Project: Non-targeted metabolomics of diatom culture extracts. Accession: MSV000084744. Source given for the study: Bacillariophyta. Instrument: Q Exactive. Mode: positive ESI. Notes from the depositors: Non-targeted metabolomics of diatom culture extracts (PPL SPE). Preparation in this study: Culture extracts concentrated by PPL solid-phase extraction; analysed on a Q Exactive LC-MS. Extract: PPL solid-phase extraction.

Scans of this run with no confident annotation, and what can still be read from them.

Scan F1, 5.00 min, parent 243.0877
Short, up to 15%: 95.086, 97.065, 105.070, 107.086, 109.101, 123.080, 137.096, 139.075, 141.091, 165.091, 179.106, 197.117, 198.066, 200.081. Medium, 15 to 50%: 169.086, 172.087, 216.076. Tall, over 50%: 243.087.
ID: The ion is C12H11N4O2+.

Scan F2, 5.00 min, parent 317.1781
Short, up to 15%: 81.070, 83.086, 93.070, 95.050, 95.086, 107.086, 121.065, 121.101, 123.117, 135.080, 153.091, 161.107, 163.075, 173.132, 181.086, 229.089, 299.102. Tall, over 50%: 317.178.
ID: Candidate ion formulas, none certain: C16H29O4S+ (score 0.83, explains 89%). If right, neutral C16H28O4S, [M+H]+. Assuming C16H29O4S+: fragments: 229.089 C11H17O3S+, 181.086 C10H13O3+, 173.132 C13H17+, 163.075 C10H11O2+, 153.091 C9H13O2+, 123.117 C9H15+, 121.065 C8H9O+, 107.086 C8H11+, 95.086 C7H11+, 95.050 C6H7O+, 93.070 C7H9+, 83.086 C6H11+, 81.070 C6H9+.

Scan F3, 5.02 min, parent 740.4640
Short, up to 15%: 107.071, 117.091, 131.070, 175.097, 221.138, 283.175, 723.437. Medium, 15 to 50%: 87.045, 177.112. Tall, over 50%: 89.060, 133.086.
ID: [M+NH4]+ of C32H66O17, probably HO-PEG16-OH, OCCOCCOCCOCCOCCOCCOCCOCCOCCOCCOCCOCCOCCOCCOCCOCCO. Class: Organooxygen compounds. (p = 0.84).
Chance of each structure for C32H66O17 [M+NH4]+: HO-PEG16-OH, OCCOCCOCCOCCOCCOCCOCCOCCOCCOCCOCCOCCOCCOCCOCCOCCO: 0.84; other: 0.16
Peak assignments: 87.045 C4H7O2+; 89.060 C4H9O2+ (*CCOCCO); 131.070 C6H11O3+; 177.112 C8H17O4+ (*CCOCCOCCOCCO)

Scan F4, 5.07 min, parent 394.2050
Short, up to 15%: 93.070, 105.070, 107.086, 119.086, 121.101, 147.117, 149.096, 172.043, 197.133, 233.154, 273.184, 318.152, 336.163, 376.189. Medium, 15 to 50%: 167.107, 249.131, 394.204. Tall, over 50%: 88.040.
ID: Best ion formula, uncertain: C21H32NO4S+. (p = 0.82).
Peak assignments: 88.040 C3H6NO2+; 167.107 C10H15O2+; 172.043 C7H10NO2S+; 197.133 C15H17+; 233.154 C15H21O2+; 249.131 C15H21OS+; 394.204 C21H32NO4S+ precursor

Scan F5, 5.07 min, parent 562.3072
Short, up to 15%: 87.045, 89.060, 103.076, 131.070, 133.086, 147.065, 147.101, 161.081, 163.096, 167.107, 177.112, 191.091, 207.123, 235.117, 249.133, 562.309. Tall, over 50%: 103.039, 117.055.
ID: [M+NH4]+ of C23H44O14; best candidate, uncertain: COC(=O)COCCOCCOCCOCCOCCOCCOCCOCCOCCOCC(=O)O. Class: Carboxylic acids and derivatives. (p = 0.63).
Chance of each structure for C23H44O14 [M+NH4]+: COC(=O)COCCOCCOCCOCCOCCOCCOCCOCCOCCOCC(=O)O: 0.63; other: 0.37
Peak assignments: 87.045 C4H7O2+; 89.060 C4H9O2+; 103.039 C4H7O3+; 103.076 C5H11O2+; 117.055 C5H9O3+; 147.065 C6H11O4+; 161.081 C7H13O4+; 562.309 C23H48NO14+ precursor

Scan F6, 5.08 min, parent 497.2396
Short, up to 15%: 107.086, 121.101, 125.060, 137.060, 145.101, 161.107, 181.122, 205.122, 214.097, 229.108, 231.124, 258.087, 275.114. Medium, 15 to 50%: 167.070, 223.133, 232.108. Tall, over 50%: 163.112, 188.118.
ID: Best ion formula, uncertain: C26H33N4O6+. (p = 0.51).
Peak assignments: 125.060 C7H9O2+; 161.107 C10H13N2+; 163.112 C11H15O+; 167.070 C9H11O3+; 188.118 C11H14N3+; 205.122 C13H17O2+; 214.097 C12H12N3O+; 223.133 C13H19O3+; 232.108 C12H14N3O2+; 258.087 C13H12N3O3+; 275.114 C13H15N4O3+

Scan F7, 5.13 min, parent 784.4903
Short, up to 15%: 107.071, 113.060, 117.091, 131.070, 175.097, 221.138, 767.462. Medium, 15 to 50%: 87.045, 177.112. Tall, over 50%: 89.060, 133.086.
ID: [M+NH4]+ of C34H70O18, probably HO-PEG17-OH, OCCOCCOCCOCCOCCOCCOCCOCCOCCOCCOCCOCCOCCOCCOCCOCCOCCO. Class: Organooxygen compounds. (p = 0.87).
Chance of each structure for C34H70O18 [M+NH4]+: HO-PEG17-OH, OCCOCCOCCOCCOCCOCCOCCOCCOCCOCCOCCOCCOCCOCCOCCOCCOCCO: 0.87; other: 0.13
Peak assignments: 87.045 C4H7O2+; 89.060 C4H9O2+ (*CCOCCO); 131.070 C6H11O3+; 177.112 C8H17O4+ (*CCOCCOCCOCCO)

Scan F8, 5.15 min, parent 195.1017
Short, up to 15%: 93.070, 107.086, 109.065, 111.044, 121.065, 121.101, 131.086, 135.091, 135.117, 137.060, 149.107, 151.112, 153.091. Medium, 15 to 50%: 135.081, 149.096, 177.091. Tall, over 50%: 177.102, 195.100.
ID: Likely formula C11H14O3 ([M+H]+, ion C11H15O3+).

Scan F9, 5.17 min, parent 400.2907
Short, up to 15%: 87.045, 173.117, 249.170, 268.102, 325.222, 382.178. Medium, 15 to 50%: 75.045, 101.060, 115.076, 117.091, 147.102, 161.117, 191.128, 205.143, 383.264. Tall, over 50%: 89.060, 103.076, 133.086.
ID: Likely formula C18H38O8 ([M+NH4]+, ion C18H42NO8+). (p = 0.83).
Peak assignments: 75.045 C3H7O2+; 87.045 C4H7O2+; 89.060 C4H9O2+; 101.060 C5H9O2+; 103.076 C5H11O2+; 115.076 C6H11O2+; 117.091 C6H13O2+; 147.102 C7H15O3+; 161.117 C8H17O3+; 173.117 C9H17O3+; 191.128 C9H19O4+; 205.143 C10H21O4+; 325.222 C15H33O7+ (loss of C3H9NO); 383.264 C18H39O8+ (loss of NH3)

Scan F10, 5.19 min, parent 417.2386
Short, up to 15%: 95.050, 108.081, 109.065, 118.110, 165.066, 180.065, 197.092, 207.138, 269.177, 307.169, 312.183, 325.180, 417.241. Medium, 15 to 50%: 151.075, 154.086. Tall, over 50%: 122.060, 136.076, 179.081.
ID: Best ion formula, uncertain: C23H33N2O5+. (p = 0.51).
Peak assignments: 95.050 C6H7O+; 108.081 C7H10N+; 109.065 C7H9O+; 122.060 C7H8NO+; 136.076 C8H10NO+; 151.075 C9H11O2+; 154.086 C8H12NO2+; 165.066 C8H9N2O2+; 179.081 C9H11N2O2+; 180.065 C9H10NO3+; 197.092 C9H13N2O3+; 207.138 C13H19O2+; 269.177 C18H23NO+•; 307.169 C21H23O2+; 325.180 C21H25O3+ (loss of C2H8N2O2); 417.241 C23H33N2O5+ precursor

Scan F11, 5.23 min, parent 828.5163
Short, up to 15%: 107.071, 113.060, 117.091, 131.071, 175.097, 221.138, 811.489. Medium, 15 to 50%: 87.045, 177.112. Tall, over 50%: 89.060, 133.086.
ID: [M+NH4]+ of C36H74O19, probably OCCOCCOCCOCCOCCOCCOCCOCCOCCOCCOCCOCCOCCOCCOCCOCCOCCOCCO. Class: Organooxygen compounds. (p = 0.70).
Chance of each structure for C36H74O19 [M+NH4]+: OCCOCCOCCOCCOCCOCCOCCOCCOCCOCCOCCOCCOCCOCCOCCOCCOCCOCCO: 0.70; other: 0.30
Peak assignments: 87.045 C4H7O2+; 89.060 C4H9O2+ (*CCOCCO); 131.071 C6H11O3+; 177.112 C8H17O4+ (*CCOCCOCCOCCO)

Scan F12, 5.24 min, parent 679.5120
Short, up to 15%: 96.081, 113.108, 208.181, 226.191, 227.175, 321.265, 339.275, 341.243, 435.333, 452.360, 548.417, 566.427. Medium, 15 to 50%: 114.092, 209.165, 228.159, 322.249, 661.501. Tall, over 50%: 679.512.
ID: Best ion formula, uncertain: C36H67N6O6+. This ion alone may not settle the call. (p = 0.68).
Peak assignments: 96.081 C6H10N+; 113.108 C6H13N2+; 114.092 C6H12NO+; 208.181 C12H22N3+; 209.165 C12H21N2O+; 226.191 C12H24N3O+; 227.175 C12H23N2O2+; 228.159 C12H22NO3+; 322.249 C18H32N3O2+; 339.275 C18H35N4O2+; 341.243 C18H33N2O4+; 435.333 C24H43N4O3+; 452.360 C24H46N5O3+; 548.417 C30H54N5O4+; 566.427 C30H56N5O5+; 661.501 C36H65N6O5+ (loss of H2O); 679.512 C36H67N6O6+ precursor

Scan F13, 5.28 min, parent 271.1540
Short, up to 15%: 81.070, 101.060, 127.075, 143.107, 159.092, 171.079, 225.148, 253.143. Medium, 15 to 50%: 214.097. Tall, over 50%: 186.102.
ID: The ion is C14H23O5+. This ion alone may not settle the call.

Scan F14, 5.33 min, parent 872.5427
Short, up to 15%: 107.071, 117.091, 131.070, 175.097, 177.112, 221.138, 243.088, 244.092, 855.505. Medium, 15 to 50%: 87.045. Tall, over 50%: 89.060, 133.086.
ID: [M+NH4]+ of C38H78O20, probably OCCOCCOCCOCCOCCOCCOCCOCCOCCOCCOCCOCCOCCOCCOCCOCCOCCOCCOCCO. Class: Organooxygen compounds. (p = 0.73).
Chance of each structure for C38H78O20 [M+NH4]+: OCCOCCOCCOCCOCCOCCOCCOCCOCCOCCOCCOCCOCCOCCOCCOCCOCCOCCOCCO: 0.73; other: 0.27
Peak assignments: 87.045 C4H7O2+; 89.060 C4H9O2+ (*CCOCCO); 131.070 C6H11O3+; 177.112 C8H17O4+ (*CCOCCOCCOCCO)

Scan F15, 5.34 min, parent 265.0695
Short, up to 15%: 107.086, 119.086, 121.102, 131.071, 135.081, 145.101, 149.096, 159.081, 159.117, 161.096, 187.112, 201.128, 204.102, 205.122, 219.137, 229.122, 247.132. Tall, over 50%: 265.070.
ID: The ion is C12H10N4NaO2+. This ion alone may not settle the call.

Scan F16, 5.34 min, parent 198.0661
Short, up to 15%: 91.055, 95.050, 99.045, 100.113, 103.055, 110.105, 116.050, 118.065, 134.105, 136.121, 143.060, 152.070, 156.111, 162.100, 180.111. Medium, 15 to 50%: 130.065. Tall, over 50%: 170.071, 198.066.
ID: Best ion formula, uncertain: C11H8N3O+. (p = 0.72).
Peak assignments: 103.055 C8H7+ (loss of C3HN3O); 116.050 C8H6N+ (loss of C3H2N2O); 130.065 C9H8N+ (loss of C2N2O); 143.060 C9H7N2+ (loss of C2HNO); 170.071 C10H8N3+ (loss of CO); 198.066 C11H8N3O+ precursor

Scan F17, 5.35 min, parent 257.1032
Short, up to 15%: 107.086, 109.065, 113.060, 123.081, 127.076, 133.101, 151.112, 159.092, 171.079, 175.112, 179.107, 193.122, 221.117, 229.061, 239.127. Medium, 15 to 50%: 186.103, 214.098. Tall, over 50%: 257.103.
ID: [M+H]+ of C13H12N4O2; a weak lead is Lumiflavin, Cc1cc2nc3c(O)nc(=O)nc-3n(C)c2cc1C or something close to it. Class: Pteridines and derivatives. (p = 0.53).
Chance of each structure for C13H12N4O2 [M+H]+: Lumiflavin, Cc1cc2nc3c(O)nc(=O)nc-3n(C)c2cc1C: 0.48; other: 0.52
Peak assignments: 186.103 C11H12N3+ (loss of C2HNO2); 214.098 C12H12N3O+ (loss of HNCO); 257.103 C13H13N4O2+ precursor

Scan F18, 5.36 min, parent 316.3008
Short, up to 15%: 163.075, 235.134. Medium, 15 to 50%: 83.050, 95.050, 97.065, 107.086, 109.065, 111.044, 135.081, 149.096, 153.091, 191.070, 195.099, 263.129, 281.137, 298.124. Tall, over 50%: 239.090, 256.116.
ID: Small ions: 111.044 C6H7O2+, 109.065 C7H9O+, 107.086 C8H11+, 95.050 C6H7O+.

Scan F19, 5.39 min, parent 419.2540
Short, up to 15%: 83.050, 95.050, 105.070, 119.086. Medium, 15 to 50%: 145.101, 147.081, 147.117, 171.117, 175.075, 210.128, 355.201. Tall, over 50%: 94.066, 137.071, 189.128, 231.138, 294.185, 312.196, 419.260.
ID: Candidate ion formulas, none certain: C23H35N2O5+ (score 0.74, explains 97%). If right, neutral C23H34N2O5, [M+H]+. Assuming C23H35N2O5+: peaks explained: 355.201 C21H27N2O3+, 312.196 C20H26NO2+, 294.185 C20H24NO+, 231.138 C15H19O2+, 210.128 C15H16N+, 189.128 C13H17O+, 175.075 C11H11O2+, 171.117 C13H15+, 147.117 C11H15+, 147.081 C10H11O+, 137.071 C7H9N2O+, 119.086 C9H11+, 105.070 C8H9+, 95.050 C6H7O+, 94.066 C6H8N+, 83.050 C5H7O+.

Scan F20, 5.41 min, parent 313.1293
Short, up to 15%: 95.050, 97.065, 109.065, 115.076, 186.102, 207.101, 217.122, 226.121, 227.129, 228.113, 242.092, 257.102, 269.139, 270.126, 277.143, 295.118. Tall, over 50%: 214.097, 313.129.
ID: Candidate ion formulas, none certain: C16H17N4O3+ (score 0.86, explains 80%). If right, neutral C16H16N4O3, [M+H]+. Assuming C16H17N4O3+: fragments: 269.139 C15H17N4O+, 227.129 C13H15N4+, 214.097 C12H12N3O+, 186.102 C11H12N3+.

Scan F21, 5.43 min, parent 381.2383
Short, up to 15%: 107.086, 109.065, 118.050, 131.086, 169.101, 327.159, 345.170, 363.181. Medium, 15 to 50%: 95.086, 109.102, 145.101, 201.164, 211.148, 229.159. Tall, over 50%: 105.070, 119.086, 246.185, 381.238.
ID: Candidate ion formulas, none certain: C20H33N2O5+ (score 0.54, explains 81%). If right, neutral C20H32N2O5, [M+H]+. Assuming C20H33N2O5+: assigned ions: 246.185 C16H24NO+, 229.159 C16H21O+, 201.164 C15H21+, 169.101 C13H13+, 131.086 C10H11+, 119.086 C9H11+, 118.050 C4H8NO3+, 109.102 C8H13+, 109.065 C7H9O+, 107.086 C8H11+, 105.070 C8H9+, 95.086 C7H11+.

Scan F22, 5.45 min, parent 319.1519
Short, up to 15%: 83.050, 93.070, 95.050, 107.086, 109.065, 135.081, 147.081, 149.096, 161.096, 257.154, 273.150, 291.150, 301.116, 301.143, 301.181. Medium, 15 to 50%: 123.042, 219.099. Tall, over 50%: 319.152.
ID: Likely formula C16H24O5 ([M+Na]+, ion C16H24NaO5+). (p = 0.82).
Peak assignments: 123.042 C5H8NaO2+; 147.081 C10H11O+; 219.099 C11H16NaO3+; 319.152 C16H24NaO5+ precursor

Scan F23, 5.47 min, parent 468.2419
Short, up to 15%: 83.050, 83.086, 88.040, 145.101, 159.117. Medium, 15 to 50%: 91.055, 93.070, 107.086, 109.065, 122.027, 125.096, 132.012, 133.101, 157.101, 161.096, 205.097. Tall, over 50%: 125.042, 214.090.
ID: Best ion formula, uncertain: C24H38NO6S+. (p = 0.56).
Peak assignments: 83.050 C5H7O+; 83.086 C6H11+; 88.040 C3H6NO2+; 91.055 C7H7+; 93.070 C7H9+; 107.086 C8H11+; 109.065 C7H9O+; 122.027 C3H8NO2S+; 125.042 C7H9S+; 125.096 C8H13O+; 132.012 C4H6NO2S+; 157.101 C12H13+; 159.117 C12H15+; 161.096 C11H13O+; 214.090 C10H16NO2S+

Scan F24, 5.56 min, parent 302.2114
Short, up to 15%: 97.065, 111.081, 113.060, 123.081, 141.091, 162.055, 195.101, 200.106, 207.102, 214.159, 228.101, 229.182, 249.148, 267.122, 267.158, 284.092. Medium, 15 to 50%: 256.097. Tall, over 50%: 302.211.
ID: Best ion formula, uncertain: C19H28NO2+.

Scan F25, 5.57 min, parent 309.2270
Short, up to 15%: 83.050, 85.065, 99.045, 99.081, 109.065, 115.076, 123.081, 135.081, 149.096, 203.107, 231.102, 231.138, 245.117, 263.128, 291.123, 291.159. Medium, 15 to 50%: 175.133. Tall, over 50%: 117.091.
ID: [M+H]+ of C15H32O6; a weak lead is PPG (5), CC(O)COC(C)COC(C)COC(C)COC(C)CO or something close to it. (p = 0.53).
Peak assignments: 83.050 C5H7O+; 85.065 C5H9O+; 99.045 C5H7O2+; 99.081 C6H11O+; 109.065 C7H9O+; 115.076 C6H11O2+; 117.091 C6H13O2+; 175.133 C9H19O3+
